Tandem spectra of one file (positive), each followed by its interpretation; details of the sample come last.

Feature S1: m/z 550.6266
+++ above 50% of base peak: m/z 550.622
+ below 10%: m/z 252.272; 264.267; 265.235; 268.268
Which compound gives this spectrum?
Best ion formula, uncertain: C38H80N+. It comes off at 580 s.

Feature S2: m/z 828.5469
+++ above 50% of base peak: m/z 146.981 [C2H5NaO4P+]; 184.075; 645.487
++ 10-50%: m/z 623.500; 625.515; 646.487; 647.493; 769.478 [C43H71NaO8P+]; 771.500 [C43H73NaO8P+]; 828.548 [precursor]
What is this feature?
Composition C46H80NNaO8P+; not identified further. Likely class: Glycerophospholipids. This scan alone may not settle the call. (p = 0.96). It comes off at 589 s.

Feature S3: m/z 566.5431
+++ above 50% of base peak: m/z 264.266 [C18H34N+]
++ 10-50%: m/z 252.266; 265.267; 282.271
+ below 10%: m/z 253.270; 265.214; 266.270; 283.283; 284.287; 548.525
Identity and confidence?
Tentatively the lipid Cer 36:1;O2 (C36H71NO3, [M+H]+). This scan alone may not settle the call. (p = 0.61). It comes off at 597 s.

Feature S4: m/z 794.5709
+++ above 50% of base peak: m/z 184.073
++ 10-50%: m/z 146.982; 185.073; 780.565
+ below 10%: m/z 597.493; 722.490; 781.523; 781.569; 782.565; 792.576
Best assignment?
Best ion formula, uncertain: C45H81NO8P+. (p = 0.59). It comes off at 605 s.

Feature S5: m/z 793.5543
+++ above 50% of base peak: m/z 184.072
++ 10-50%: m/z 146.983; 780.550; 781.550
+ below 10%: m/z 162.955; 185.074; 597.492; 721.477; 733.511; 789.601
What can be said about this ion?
Best ion formula, uncertain: C45H79NO8P+. It comes off at 611 s.

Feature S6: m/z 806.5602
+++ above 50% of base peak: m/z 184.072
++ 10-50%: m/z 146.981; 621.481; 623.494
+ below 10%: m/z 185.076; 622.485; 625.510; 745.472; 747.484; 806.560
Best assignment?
Likely formula C46H80NO8P ([M+H]+, ion C46H81NO8P+). This scan alone may not settle the call. (p = 0.81). It comes off at 619 s.

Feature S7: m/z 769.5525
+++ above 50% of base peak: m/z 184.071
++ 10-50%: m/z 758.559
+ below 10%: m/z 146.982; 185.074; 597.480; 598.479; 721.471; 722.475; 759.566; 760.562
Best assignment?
Best ion formula, uncertain: C43H79NO8P+. Likely class: Glycerophospholipids. What was isolated is the M+1 isotope of that ion. (p = 0.76). It comes off at 629 s.

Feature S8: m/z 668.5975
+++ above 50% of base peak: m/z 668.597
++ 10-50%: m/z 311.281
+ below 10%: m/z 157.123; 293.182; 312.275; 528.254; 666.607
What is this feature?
Best ion formula, uncertain: C44H78NO3+. This scan alone may not settle the call. It comes off at 639 s.

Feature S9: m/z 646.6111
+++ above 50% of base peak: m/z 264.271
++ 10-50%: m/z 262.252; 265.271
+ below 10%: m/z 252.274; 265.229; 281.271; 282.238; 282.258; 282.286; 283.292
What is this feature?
Composition C42H80NO3+; not identified further. This scan alone may not settle the call. It comes off at 641 s.

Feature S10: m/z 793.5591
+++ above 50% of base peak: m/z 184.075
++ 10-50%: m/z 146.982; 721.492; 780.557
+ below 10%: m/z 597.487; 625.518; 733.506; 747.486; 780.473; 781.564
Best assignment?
Best ion formula, uncertain: C45H79NO8P+. It comes off at 641 s.

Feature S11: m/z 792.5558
+++ above 50% of base peak: m/z 184.073
++ 10-50%: m/z 146.984 [C4H4O4P+]; 185.076; 780.553
+ below 10%: m/z 721.456; 722.481 [C40H69NO8P+]; 781.532; 788.570; 788.635; 789.600
Annotation?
Best ion formula, uncertain: C45H79NO8P+. (p = 0.61). It comes off at 643 s.

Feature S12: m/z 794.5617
+++ above 50% of base peak: m/z 184.071
++ 10-50%: m/z 146.981; 721.462; 747.483; 780.548 [C44H79NO8P+]; 781.545
+ below 10%: m/z 185.073; 623.493; 722.473 [C40H69NO8P+]; 780.459
Best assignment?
Best ion formula, uncertain: C45H81NO8P+. It comes off at 649 s.

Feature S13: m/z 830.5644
+++ above 50% of base peak: m/z 146.982; 647.496
++ 10-50%: m/z 184.071; 256.112 [C19H14N+]; 625.518; 645.487; 646.476; 648.504 [C37H72NNaO4P+]; 771.484; 772.480 [C42H72NNaO8P+]
Annotation?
Probably PC 38:5, C46H82NO8P, as [M+Na]+. (p = 0.87). It comes off at 657 s.

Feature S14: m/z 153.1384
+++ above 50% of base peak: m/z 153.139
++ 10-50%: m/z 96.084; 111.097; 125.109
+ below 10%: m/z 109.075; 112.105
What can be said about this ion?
Composition C9H17N2+; not identified further. This scan alone may not settle the call. It comes off at 671 s.

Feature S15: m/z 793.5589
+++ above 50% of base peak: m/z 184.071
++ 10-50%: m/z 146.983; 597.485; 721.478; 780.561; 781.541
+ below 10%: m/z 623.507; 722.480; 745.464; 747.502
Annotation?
Best ion formula, uncertain: C45H79NO8P+. It comes off at 676 s.

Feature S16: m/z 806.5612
+++ above 50% of base peak: m/z 146.981; 184.072; 623.496
++ 10-50%: m/z 601.517 [C39H69O4+]; 621.479 [C34H70O7P+]; 624.502; 625.511; 747.488 [C43H72O8P+]; 748.490; 806.559 [precursor]
Which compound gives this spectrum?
Probably PC 38:6, C46H80NO8P, as [M+H]+. This scan alone may not settle the call. (p = 0.70). It comes off at 682 s.

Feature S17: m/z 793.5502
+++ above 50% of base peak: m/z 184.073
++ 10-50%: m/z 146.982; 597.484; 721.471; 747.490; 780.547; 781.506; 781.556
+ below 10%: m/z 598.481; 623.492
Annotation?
Best ion formula, uncertain: C45H79NO8P+. It comes off at 683 s.

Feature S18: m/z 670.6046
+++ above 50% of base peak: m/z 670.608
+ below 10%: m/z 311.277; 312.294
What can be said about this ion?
Best ion formula, uncertain: C44H80NO3+. This scan alone may not settle the call. It comes off at 685 s.

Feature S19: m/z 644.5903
+++ above 50% of base peak: m/z 264.269 [C18H34N+]; 644.593 [precursor]
+ below 10%: m/z 99.044; 252.271; 264.213; 265.279; 282.264; 612.609; 630.630; 642.478
What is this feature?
Tentatively the lipid Cer 40:1;O2 (C40H79NO3, [M+Na]+). (p = 0.62). It comes off at 688 s.

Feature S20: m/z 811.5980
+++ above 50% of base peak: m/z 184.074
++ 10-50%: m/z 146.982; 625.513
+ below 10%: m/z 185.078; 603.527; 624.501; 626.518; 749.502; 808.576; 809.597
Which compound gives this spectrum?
Tentatively the lipid PC 38:4 (C46H84NO8P, [M+H]+). What was isolated is the M+1 isotope of that ion. (p = 0.65). It comes off at 694 s.

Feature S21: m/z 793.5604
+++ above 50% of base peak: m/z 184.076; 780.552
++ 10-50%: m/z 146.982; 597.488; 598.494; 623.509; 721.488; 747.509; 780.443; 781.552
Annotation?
Best ion formula, uncertain: C45H79NO8P+. It comes off at 714 s.

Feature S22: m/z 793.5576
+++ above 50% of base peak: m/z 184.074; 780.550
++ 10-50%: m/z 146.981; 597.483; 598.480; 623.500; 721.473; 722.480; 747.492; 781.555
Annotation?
Best ion formula, uncertain: C45H79NO8P+. It comes off at 737 s.

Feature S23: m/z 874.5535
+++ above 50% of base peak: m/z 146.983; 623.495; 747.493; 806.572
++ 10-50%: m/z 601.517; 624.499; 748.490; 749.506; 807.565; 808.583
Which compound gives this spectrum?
Best ion formula, uncertain: C47H82NNaO10P+. Another ion of the same compound would help confirm this. (p = 0.74). It comes off at 740 s.

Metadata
Source given for the study: animalia
Instrument: maXis
Preparation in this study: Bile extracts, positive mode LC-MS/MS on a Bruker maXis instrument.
Method: positive mode LC-MS/MS, maXis
Material: bile
Dataset: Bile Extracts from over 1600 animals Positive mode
